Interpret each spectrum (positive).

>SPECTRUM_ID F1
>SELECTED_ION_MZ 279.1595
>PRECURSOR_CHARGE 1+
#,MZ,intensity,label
1,57.0703,6,C4H9+
2,149.0235,100,C8H5O3+
3,180.9037,3,
4,205.0865,1,
Call: [M+H]+ of C16H22O4; a weak lead is Dibutyl phthalate, CCCCOC(=O)c1ccccc1C(=O)OCCCC or something close to it. Likely class: Benzene and substituted derivatives. Confidence 0.52.
Chance of each structure for C16H22O4 [M+H]+: Dibutyl phthalate, CCCCOC(=O)c1ccccc1C(=O)OCCCC: 38%; Octyl hydrogen phthalate, CCCCCCCCOC(=O)c1ccccc1C(=O)O: 6%; Butyl isobutyl phthalate, CCCCOC(=O)c1ccccc1C(=O)OCC(C)C: 5%; Diisobutyl phthalate, CC(C)COC(=O)c1ccccc1C(=O)OCC(C)C: 4%; none of these: 47%

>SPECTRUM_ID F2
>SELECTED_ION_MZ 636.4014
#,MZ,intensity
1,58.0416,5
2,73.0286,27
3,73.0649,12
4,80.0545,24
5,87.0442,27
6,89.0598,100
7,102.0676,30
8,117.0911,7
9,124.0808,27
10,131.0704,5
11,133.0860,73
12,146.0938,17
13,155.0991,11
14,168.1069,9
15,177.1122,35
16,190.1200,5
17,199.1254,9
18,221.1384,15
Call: Candidate ion formulas, none certain: C35H59NO7P+ (score 0.10, explains 86%). Small ions: 133.0860 C6H13O3+, 131.0704 C6H11O3+, 117.0911 C6H13O2+, 89.0598 C4H9O2+, 87.0442 C4H7O2+, 73.0649 C4H9O+, 73.0286 C3H5O2+.

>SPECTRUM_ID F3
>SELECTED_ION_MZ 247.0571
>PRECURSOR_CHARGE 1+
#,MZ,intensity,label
1,57.0338,1,
2,75.0441,4,
3,98.9842,100,H4O4P+
4,99.0094,1,
5,155.0103,3,
6,159.0415,1,
7,173.0209,98,C3H10O6P+ (C3H6O2 lost)
8,247.0576,14,precursor
Call: Likely glycero-3-phospho-(1'-glycerol), O=P(O)(OCC(O)CO)OCC(O)CO (C6H15O8P, [M+H]+). Confidence 0.72.
Chance of each structure for C6H15O8P [M+H]+: glycero-3-phospho-(1'-glycerol), O=P(O)(OCC(O)CO)OCC(O)CO: 72%; O=P(O)(OCC(O)CO)OC(CO)CO: 4%; none of these: 24%

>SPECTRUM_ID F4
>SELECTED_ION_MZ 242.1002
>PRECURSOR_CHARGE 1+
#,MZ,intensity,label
1,62.9820,3,
2,71.9821,1,
3,104.0083,2,
4,112.0370,6,C3H7NNaO2+
5,116.9923,2,
6,144.9851,1,
7,153.0525,5,C6H10NaO3+ (C3H7NO2 lost)
8,199.9911,1,
9,223.9911,3,
10,224.0895,6,C9H15NNaO4+ (H2O lost)
11,242.1001,100,precursor
Call: Tentatively pantothenic acid, CC(C)(CO)C(O)C(=O)NCCC(=O)O (C9H17NO5, [M+Na]+). Likely class: Organooxygen compounds. Confidence 0.67.
Chance of each structure for C9H17NO5 [M+Na]+: pantothenic acid, CC(C)(CO)C(O)C(=O)NCCC(=O)O: 67%; CC(C)(CO)C(O)C(=O)OCCC(N)=O: 4%; 3-[(2,4-dihydroxy-4-methylpentanoyl)amino]propanoic acid, CC(C)(O)CC(O)C(=O)NCCC(=O)O: 4%; none of these: 25%

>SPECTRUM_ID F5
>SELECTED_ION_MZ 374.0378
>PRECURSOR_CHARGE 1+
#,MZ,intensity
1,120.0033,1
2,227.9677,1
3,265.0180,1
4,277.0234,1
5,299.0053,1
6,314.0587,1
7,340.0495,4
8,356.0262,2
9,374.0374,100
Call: Neutral losses: H2O to 356.0262, H2S to 340.0495, C2H5NO2 to 299.0053.

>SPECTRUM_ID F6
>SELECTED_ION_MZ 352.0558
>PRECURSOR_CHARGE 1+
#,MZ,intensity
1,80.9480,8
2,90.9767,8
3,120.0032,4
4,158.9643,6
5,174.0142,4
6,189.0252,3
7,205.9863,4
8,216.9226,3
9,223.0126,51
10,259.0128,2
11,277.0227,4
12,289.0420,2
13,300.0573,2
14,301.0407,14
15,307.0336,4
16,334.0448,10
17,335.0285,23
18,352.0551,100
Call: Neutral losses: NH3 to 335.0285, H2O to 334.0448, C5H7NO3 to 223.0126.

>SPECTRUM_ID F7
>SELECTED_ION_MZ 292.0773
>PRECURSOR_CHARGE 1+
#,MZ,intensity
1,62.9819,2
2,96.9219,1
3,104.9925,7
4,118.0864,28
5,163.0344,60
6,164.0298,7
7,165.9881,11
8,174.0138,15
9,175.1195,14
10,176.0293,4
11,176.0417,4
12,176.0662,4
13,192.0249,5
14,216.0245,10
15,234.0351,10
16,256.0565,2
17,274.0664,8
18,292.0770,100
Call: Candidate ion formulas, none certain: C9H14N3O8+ (score 0.54, explains 61%). The first would be C9H13N3O8 as [M+H]+. Under C9H14N3O8+: assigned ions: 274.0664 C9H12N3O7+, 234.0351 C6H8N3O7+, 216.0245 C6H6N3O6+, 192.0249 C4H6N3O6+, 176.0662 C5H10N3O4+, 174.0138 C4H4N3O5+, 164.0298 C3H6N3O5+, 163.0344 C4H7N2O5+, 118.0864 C5H12NO2+. Neutral losses: H2O to 274.0664, C5H7NO3 to 163.0344.

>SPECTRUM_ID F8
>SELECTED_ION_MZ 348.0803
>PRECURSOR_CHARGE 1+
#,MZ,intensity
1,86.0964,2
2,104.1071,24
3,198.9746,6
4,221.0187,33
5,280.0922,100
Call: Candidate ion formulas, none certain: C13H15N3NaO7+ (score 0.35, explains 100%). Small ions: 104.1071 C5H14NO+.

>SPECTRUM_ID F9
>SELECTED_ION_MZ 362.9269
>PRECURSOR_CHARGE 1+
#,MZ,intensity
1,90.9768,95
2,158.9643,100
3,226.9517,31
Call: Reads as salt cluster ion (C5H5O10Na6+). Confidence 0.94.

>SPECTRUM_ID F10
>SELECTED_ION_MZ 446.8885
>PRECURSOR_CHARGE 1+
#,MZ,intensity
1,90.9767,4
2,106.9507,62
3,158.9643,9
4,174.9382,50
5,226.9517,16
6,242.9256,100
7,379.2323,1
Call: Reads as inorganic or metal-containing ion. Confidence 0.80.

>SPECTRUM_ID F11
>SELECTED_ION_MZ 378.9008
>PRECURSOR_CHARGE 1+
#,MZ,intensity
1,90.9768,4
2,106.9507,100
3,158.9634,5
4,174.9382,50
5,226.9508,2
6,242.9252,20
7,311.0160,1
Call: Reads as inorganic or metal-containing ion. Confidence 0.80.

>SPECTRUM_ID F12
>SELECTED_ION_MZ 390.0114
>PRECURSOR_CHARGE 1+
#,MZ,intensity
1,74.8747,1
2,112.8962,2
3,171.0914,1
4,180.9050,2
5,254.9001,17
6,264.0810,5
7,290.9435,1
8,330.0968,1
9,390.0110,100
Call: Reads as inorganic or metal-containing ion. Confidence 0.80.

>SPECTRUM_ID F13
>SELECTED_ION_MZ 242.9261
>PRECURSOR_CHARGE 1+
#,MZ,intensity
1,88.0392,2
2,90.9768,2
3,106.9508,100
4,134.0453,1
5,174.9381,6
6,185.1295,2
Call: Reads as inorganic or metal-containing ion. Confidence 0.80.

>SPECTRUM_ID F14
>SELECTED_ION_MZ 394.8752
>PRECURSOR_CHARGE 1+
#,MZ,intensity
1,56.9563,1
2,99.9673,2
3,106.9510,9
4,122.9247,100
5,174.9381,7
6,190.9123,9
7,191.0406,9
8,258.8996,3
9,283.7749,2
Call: Reads as inorganic or metal-containing ion. Confidence 0.80.

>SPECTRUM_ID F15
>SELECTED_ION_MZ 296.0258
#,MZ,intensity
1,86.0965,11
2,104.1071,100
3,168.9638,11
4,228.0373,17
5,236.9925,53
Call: Small ions: 86.0965 C5H12N+.

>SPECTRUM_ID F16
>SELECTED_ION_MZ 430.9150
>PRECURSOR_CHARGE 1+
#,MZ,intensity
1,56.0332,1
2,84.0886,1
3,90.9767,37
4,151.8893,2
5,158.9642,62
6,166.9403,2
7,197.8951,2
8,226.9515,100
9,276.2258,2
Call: Reads as inorganic or metal-containing ion. Confidence 0.80.

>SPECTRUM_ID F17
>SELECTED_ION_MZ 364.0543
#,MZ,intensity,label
1,65.9133,2,
2,86.0964,10,C5H12N+
3,104.1072,55,C5H14NO+
4,159.8640,3,
5,168.9638,27,
6,180.9043,4,
7,184.9384,3,
8,221.0188,18,
9,228.0375,95,
10,236.9515,11,
11,236.9917,30,C5H11KO6P+
12,244.0120,2,
13,280.0927,53,C8H20NNaO6P+ (CHKO2 lost)
14,286.8869,4,
15,296.0250,57,
16,296.0662,100,C8H20KNO6P+ (CHNaO2 lost)
Call: Best ion formula, uncertain: C9H21KNNaO8P+. This ion alone may not settle the call. Confidence 0.88.

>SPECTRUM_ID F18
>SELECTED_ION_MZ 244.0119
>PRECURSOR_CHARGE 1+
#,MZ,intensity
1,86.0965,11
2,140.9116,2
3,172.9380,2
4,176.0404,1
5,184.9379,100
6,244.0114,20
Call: Reads as inorganic or metal-containing ion. Confidence 0.80.

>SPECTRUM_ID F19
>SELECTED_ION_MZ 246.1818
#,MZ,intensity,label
1,58.0653,3,C3H8N+
2,60.0811,3,C3H10N+
3,84.0810,1,
4,85.0285,13,C4H5O2+
5,85.0650,1,
6,100.0758,21,C5H10NO+
7,117.1027,2,C5H13N2O+
8,118.0866,3,C5H12NO2+
9,169.0981,1,
10,186.9361,3,
11,187.0961,6,
12,246.1825,100,precursor
Call: Best ion formula, uncertain: C11H24N3O3+. The call may need more than this one scan. Confidence 0.82.
Chance of each structure for C11H24N3O3 [M]+: C[N+](C)(C)CC(=O)NCCCCC(N)C(=O)O: 20%; C[N+](C)(C)CC(=O)NC(CCCCN)C(=O)O (in silico): 5%; none of these: 75%

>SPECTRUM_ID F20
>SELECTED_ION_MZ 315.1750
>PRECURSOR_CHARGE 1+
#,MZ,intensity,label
1,91.0544,13,C7H7+
2,117.0700,100,C9H9+
Call: Best ion formula, uncertain: C23H23O+. Confidence 0.78.

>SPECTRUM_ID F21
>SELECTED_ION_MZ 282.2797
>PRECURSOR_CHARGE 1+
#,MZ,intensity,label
1,56.0500,1,C3H6N+
2,67.0542,2,C5H7+
3,69.0699,2,C5H9+
4,93.0703,1,C7H9+
5,95.0858,2,C7H11+
6,97.1010,5,C7H13+
7,109.1010,1,C8H13+
8,121.0312,1,
9,121.1010,2,C9H13+
10,169.2027,1,
11,185.8470,1,
12,247.2412,2,C18H31+ (H2O + NH3 lost)
13,248.9648,2,
14,252.2683,9,C17H34N+ (CH2O lost)
15,264.2676,7,
16,265.2533,2,C18H33O+ (NH3 lost)
17,282.2789,100,precursor
Call: Likely the lipid SPB 18:1;O2 (C18H37NO2, [M+H-H2O]+). Confidence 0.76.

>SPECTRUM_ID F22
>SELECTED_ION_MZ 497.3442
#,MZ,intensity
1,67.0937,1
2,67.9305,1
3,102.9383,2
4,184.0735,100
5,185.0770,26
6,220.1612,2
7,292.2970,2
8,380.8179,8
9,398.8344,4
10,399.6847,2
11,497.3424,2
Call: Ion formula C24H51NO7P+; adduct and structure open. Likely class: Glycerophospholipids. What was isolated is the M+1 isotope of that ion. Confidence 0.97.

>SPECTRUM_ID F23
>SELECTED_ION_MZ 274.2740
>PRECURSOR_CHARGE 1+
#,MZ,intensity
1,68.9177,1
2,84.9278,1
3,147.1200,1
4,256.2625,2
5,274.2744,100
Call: Best ion formula, uncertain: C16H36NO2+. A better scan would help confirm this.

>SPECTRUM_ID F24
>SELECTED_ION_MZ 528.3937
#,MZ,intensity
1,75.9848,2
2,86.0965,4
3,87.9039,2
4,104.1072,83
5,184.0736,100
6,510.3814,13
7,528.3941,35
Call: Candidate ion formulas, none certain: C28H55N3O4P+ (score 0.13, explains 90%). Neutral losses: H2O to 510.3814. Small ions: 104.1072 C5H14NO+.

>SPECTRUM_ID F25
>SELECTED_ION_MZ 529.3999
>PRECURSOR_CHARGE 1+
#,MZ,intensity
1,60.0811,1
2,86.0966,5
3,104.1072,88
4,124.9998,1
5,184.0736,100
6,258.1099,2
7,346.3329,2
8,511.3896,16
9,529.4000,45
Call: Candidate ion formulas, none certain: C32H53N2O4+ (score 0.75, explains 92%). The first would be C32H52N2O4 as [M+H]+. Under C32H53N2O4+: main product ions: 511.3896 C32H51N2O3+, 104.1072 C5H14NO+, 86.0966 C5H12N+. Neutral losses: H2O to 511.3896.

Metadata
Organism: Homo sapiens
Instrument: Thermo Q Exactive Orbitrap
Study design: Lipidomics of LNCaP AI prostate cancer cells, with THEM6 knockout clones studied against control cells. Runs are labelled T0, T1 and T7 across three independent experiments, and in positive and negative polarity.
Strain: LNCaP AI
Material: LNCaP AI cells
Extract: butanol-methanol (1:1)
Method: positive polarity, reversed-phase C18
Sample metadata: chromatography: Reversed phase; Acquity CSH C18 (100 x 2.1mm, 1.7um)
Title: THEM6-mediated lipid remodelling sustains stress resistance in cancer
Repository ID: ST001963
